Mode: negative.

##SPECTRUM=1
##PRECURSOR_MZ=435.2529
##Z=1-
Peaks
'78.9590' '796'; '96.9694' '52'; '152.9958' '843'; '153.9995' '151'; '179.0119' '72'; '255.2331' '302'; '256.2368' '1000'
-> Ion formula probably C21H40O7P-. Class: Glycerophospholipids. Elutes at 3.0 min. Collision energy 40.
Fragment ions: 78.9590 = O3P-; 96.9694 = H2O4P-; 152.9958 = C3H6O5P-; 179.0119 = C5H8O5P-; 255.2331 = C16H31O2-

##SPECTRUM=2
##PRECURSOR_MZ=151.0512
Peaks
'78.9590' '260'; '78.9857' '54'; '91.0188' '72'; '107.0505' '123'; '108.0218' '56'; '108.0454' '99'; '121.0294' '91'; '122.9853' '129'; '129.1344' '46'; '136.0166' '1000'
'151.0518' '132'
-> Ion C7H7N2O2-, likely [M-H]- of C7H8N2O2; structure open. Some main peaks are unassigned, so the spectrum may be mixed. Elutes at 3.0 min. Collision energy 40.

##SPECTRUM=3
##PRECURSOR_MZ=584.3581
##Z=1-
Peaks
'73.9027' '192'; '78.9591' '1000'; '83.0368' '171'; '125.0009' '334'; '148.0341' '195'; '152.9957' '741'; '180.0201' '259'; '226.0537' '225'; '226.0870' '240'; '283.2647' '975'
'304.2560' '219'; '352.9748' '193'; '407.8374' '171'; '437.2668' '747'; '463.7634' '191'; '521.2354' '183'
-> Unknown. Elutes at 3.0 min. Collision energy 40.

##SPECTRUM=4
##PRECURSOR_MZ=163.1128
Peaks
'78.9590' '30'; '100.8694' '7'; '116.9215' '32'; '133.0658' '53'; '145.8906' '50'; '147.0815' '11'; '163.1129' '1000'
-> Ion C11H15O-, likely [M-H]- of C11H16O; structure open. Elutes at 3.1 min. Collision energy 40.

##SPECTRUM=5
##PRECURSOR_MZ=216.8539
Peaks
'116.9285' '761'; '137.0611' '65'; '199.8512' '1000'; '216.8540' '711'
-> Reads as inorganic or metal-containing ion. Elutes at 3.1 min. Collision energy 40.

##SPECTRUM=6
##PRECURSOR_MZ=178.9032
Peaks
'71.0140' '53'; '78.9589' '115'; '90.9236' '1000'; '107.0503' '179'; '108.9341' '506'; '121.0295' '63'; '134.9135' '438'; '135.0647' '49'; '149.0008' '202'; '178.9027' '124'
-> Reads as inorganic or metal-containing ion. This scan alone may not settle the call. The spectrum may be mixed. Elutes at 3.1 min. Collision energy 40.

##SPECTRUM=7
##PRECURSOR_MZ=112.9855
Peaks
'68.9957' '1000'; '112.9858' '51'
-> Tentatively Trifluoroacetic acid, O=C(O)C(F)(F)F (C2HF3O2, [M-H]-). This scan alone may not settle the call. Elutes at 3.1 min. Collision energy 40.
Possible structures for C2HF3O2 [M-H]- (probability): Trifluoroacetic acid, O=C(O)C(F)(F)F: 0.69; 2,2-difluoro-2-hydroxyacetyl fluoride, O=C(F)C(O)(F)F: 0.04; none of these: 0.27
Fragment ions: 68.9957 = CF3- (CO2 lost); 112.9858 = C2F3O2- (precursor)

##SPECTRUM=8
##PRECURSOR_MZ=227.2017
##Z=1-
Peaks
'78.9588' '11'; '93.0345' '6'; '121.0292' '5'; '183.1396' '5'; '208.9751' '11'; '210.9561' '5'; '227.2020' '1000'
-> Ion C14H27O2-, likely [M-H]- of C14H28O2; structure open. Elutes at 3.1 min. Collision energy 40.

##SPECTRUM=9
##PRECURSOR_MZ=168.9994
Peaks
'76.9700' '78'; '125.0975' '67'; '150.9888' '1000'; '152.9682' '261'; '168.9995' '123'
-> Reads as inorganic or metal-containing ion. This scan alone may not settle the call. Elutes at 3.1 min. Collision energy 40.

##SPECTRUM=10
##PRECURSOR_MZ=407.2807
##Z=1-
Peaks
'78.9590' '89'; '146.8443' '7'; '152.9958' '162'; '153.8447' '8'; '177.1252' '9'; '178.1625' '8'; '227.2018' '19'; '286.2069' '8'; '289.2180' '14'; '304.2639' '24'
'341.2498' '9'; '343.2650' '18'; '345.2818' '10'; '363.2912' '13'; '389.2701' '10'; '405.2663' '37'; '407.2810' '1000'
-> Ion formula probably C24H39O5-. Elutes at 3.1 min. Collision energy 40.

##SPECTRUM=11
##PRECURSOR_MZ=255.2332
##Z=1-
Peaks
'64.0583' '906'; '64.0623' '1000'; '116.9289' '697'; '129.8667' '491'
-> Ion formula probably C16H31O2-. Possibly formed in the source. Some main peaks are unassigned, so the spectrum may be mixed. Elutes at 3.1 min. Collision energy 40.

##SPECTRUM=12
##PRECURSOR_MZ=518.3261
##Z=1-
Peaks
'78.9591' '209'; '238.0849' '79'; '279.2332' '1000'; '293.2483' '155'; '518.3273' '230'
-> Tentatively the lipid LPC 18:2 (C26H50NO7P, [M-H]-). Elutes at 3.1 min. Collision energy 40.
Fragment ions: 78.9591 = O3P-; 238.0849 = C8H17NO5P-; 279.2332 = C18H31O2-; 293.2483 = C19H33O2-; 518.3273 = C26H49NO7P- (precursor)

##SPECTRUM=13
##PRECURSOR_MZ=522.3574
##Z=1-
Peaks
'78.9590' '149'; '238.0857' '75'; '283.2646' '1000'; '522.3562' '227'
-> Tentatively the lipid LPC 18:0 (C26H54NO7P, [M-H]-). Elutes at 3.1 min. Collision energy 40.
Fragment ions: 78.9590 = O3P-; 238.0857 = C8H17NO5P-; 283.2646 = C18H35O2-; 522.3562 = C26H53NO7P- (precursor)

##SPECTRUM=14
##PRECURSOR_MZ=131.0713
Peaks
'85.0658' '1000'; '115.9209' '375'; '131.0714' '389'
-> Ion formula C6H11O3-; adduct and structure open. This scan alone may not settle the call. The spectrum may be mixed. Elutes at 3.1 min. Collision energy 40.
Fragment ions: 85.0658 = C5H9O- (CH2O2 lost); 131.0714 = C6H11O3- (precursor)

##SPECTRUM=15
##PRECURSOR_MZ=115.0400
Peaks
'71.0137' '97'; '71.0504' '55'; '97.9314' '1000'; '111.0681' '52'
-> Ion C5H7O3-, likely [M-H]- of C5H8O3; structure open. The spectrum may be mixed. Elutes at 3.1 min. Collision energy 40.

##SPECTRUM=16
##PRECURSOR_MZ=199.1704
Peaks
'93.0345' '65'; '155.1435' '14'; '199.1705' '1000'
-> Ion formula C12H23O2-; adduct and structure open. This scan alone may not settle the call. Elutes at 3.1 min. Collision energy 40.

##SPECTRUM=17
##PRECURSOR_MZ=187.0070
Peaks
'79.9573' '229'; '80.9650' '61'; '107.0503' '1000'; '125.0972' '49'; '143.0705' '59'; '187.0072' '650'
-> [M-H]- of C7H8O4S, probably p-Cresol sulfate, Cc1ccc(OS(=O)(=O)O)cc1. Elutes at 3.1 min. Collision energy 40.
Possible structures for C7H8O4S [M-H]- (probability): p-Cresol sulfate, Cc1ccc(OS(=O)(=O)O)cc1: 0.73; o-cresol sulfate, Cc1ccccc1OS(=O)(=O)O: 0.05; none of these: 0.22
Fragment ions: 80.9650 = HO3S-; 107.0503 = C7H7O- (piece *Oc1ccc(C)cc1); 187.0072 = C7H7O4S- (precursor)

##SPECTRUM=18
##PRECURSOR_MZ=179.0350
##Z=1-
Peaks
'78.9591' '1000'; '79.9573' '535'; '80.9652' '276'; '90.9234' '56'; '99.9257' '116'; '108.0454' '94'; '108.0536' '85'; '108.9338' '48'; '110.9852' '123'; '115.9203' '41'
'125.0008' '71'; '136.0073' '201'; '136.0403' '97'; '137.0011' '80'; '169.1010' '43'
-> Ion formula probably C9H7O4-. Some main peaks are unassigned, so the spectrum may be mixed. Elutes at 3.1 min. Collision energy 40.

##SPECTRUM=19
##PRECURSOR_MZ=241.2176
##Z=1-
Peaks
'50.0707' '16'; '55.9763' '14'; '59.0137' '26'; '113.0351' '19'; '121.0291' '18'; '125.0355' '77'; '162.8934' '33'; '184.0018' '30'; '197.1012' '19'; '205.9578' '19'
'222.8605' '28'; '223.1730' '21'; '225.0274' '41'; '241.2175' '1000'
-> Ion formula C15H29O2-; adduct and structure open. This scan alone may not settle the call. Elutes at 3.1 min. Collision energy 40.

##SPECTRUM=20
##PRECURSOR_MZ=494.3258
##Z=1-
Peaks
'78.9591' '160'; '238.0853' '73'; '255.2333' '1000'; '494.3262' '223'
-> Ion C24H49NO7P-, likely [M-H]- of C24H50NO7P; structure open. Class: Glycerophospholipids. Elutes at 3.1 min. Collision energy 40.
Fragment ions: 78.9591 = O3P-; 238.0853 = C8H17NO5P-; 255.2333 = C16H31O2-; 494.3262 = C24H49NO7P- (precursor)

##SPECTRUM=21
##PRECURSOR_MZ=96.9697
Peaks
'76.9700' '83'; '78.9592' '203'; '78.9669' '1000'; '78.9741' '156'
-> Reads as inorganic or metal-containing ion. The spectrum may be mixed. Elutes at 3.2 min. Collision energy 40.

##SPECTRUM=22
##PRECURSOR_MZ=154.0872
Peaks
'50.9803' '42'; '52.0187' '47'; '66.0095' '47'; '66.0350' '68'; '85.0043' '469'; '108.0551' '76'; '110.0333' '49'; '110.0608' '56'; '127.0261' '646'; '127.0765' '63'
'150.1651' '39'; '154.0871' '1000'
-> No annotation. Elutes at 3.2 min. Collision energy 40.

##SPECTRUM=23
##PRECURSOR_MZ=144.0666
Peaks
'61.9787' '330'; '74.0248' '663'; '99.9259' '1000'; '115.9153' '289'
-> Ion C6H10NO3-, likely [M-H]- of C6H11NO3; structure open. The spectrum may be mixed. Elutes at 3.2 min. Collision energy 40.

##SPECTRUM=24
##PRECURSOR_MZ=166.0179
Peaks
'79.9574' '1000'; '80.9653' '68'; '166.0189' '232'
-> Not annotated. The spectrum may be mixed. Elutes at 3.2 min. Collision energy 40.

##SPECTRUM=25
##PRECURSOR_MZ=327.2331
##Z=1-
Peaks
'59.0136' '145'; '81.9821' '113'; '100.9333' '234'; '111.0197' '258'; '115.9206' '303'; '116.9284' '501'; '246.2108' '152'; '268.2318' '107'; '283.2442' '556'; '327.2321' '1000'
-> Tentatively the lipid FA 22:6 (C22H32O2, [M-H]-). Elutes at 3.2 min. Collision energy 40.

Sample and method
Mass spectrometer: Thermo Q Exactive HF-X Orbitrap
Preparation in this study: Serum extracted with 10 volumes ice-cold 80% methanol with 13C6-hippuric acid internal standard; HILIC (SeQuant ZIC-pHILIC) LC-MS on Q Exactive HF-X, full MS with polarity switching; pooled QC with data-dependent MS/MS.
Sample metadata: run type: pooled QC; method: negative ion data-dependent MS/MS; chromatography: HILIC; SeQuant ZIC- pHILIC (150 x 2.1mm,5um); material: Blood (serum)
Data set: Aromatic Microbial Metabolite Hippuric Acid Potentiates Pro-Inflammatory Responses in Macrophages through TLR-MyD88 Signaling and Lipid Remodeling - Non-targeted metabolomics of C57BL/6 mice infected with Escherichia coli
